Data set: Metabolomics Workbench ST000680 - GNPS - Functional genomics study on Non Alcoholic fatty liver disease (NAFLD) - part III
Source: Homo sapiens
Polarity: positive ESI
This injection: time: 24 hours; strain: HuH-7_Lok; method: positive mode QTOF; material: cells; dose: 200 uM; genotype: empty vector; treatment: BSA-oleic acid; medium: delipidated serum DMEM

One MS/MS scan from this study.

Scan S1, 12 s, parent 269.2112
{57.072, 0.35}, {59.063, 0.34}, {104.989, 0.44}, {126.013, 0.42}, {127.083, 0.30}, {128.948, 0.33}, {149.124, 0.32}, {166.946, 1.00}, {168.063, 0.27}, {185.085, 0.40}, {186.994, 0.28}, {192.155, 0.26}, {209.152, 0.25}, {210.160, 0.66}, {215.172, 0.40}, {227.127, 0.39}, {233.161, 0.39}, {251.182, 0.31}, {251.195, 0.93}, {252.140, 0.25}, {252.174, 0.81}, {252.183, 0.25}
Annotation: Tentative composition C16H29O3+. A better scan would help confirm this.
